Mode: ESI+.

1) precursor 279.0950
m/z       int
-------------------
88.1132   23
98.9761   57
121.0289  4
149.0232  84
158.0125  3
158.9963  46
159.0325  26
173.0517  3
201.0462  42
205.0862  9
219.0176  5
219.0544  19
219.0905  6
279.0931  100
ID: Ion formula C18H16OP+; adduct and structure open. Some main peaks are unassigned, so the spectrum may be mixed. RT = 11.5 min

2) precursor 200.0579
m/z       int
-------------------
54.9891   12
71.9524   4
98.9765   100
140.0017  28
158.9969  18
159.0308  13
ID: Likely calcium adduct ion: CaC7H14NO3+. RT = 18.0 min

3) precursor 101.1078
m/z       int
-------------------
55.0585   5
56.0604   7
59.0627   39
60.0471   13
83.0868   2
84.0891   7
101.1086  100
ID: Ion formula probably C5H13N2+. This spectrum alone may not be enough to confirm it. RT = 9.4 min

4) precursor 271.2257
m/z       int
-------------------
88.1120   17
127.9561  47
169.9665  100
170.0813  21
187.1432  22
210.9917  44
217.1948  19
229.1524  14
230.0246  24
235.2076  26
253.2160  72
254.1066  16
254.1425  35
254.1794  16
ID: Losses from the precursor: H2O to 253.2160, 3 H2O to 217.1948. RT = 11.0 min

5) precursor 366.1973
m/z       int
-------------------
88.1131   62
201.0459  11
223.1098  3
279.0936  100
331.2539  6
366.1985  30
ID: Ranked ion formulas (unconfirmed): C25H24N3+ (55% of fragment height). Assuming C25H24N3+: main product ions: 279.0936 C20H11N2+, 88.1131 C5H14N+. RT = 16.0 min

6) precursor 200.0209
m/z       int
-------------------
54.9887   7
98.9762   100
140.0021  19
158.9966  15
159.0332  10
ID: Likely calcium adduct ion: CaC6H10NO4+. RT = 13.3 min

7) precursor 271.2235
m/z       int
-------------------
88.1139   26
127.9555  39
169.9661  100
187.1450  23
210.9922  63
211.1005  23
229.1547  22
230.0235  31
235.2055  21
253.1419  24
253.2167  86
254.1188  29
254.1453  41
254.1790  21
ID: Unknown. RT = 16.5 min

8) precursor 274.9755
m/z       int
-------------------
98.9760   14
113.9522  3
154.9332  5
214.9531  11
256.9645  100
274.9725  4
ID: Likely inorganic or metal-containing ion. RT = 18.5 min

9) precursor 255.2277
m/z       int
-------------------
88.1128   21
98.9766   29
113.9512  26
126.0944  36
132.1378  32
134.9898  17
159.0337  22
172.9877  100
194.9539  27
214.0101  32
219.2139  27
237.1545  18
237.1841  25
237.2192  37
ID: No annotation. RT = 17.1 min

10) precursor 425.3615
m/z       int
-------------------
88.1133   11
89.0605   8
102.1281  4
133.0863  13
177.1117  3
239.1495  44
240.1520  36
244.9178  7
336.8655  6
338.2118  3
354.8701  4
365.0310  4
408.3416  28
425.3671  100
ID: Fragments with one fitting formula: 133.0863 C6H13O3+, 102.1281 C6H16N+, 89.0605 C4H9O2+. RT = 16.9 min

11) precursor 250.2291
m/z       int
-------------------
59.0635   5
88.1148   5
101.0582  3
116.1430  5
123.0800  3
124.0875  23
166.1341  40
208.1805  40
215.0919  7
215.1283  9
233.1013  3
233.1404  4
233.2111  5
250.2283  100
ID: Fragments with one fitting formula: 116.1430 C7H18N+. Ranked ion formulas (unconfirmed): C15H28N3+ (46% of fragment height). RT = 16.3 min

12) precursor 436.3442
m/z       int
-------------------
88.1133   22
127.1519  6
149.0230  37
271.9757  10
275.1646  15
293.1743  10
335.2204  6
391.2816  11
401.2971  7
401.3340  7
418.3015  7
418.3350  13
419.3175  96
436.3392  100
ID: Ion formula probably C26H46NO4+. RT = 10.3 min.
Fragment ions: m/z 149.0230 C8H5O3+ | m/z 293.1743 C17H25O4+ (C9H21N lost) | m/z 335.2204 C20H31O4+ (C6H15N lost) | m/z 419.3175 C26H43O4+ (NH3 lost) | m/z 436.3392 precursor

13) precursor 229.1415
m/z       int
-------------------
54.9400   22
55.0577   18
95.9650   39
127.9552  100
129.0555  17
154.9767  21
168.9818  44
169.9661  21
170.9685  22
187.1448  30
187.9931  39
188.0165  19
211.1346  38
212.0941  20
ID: Unknown. RT = 15.2 min

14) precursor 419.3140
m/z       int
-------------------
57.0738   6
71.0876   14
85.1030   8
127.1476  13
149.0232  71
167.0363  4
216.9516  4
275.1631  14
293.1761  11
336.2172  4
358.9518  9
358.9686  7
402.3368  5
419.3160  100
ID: Fragments with one fitting formula: 127.1476 C9H19+. Ranked ion formulas (unconfirmed): C26H43O4+ (38% of fragment height). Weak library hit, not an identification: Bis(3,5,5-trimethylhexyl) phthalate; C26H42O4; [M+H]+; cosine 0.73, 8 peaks. RT = 18.0 min

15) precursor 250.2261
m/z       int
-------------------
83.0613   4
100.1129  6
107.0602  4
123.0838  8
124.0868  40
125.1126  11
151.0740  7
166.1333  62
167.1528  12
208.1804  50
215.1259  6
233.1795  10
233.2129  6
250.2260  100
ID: Fragments with one fitting formula: 166.1333 C9H16N3+, 107.0602 C6H7N2+, 100.1129 C6H14N+. RT = 18.1 min

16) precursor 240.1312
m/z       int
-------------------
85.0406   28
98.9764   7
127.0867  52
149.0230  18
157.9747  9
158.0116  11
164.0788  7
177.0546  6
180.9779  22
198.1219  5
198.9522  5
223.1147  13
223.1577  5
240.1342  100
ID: Fragments with one fitting formula: 85.0406 C3H5N2O+. RT = 14.9 min

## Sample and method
Sample metadata: run type: standard; material: lipid standards; method: positive mode
Title: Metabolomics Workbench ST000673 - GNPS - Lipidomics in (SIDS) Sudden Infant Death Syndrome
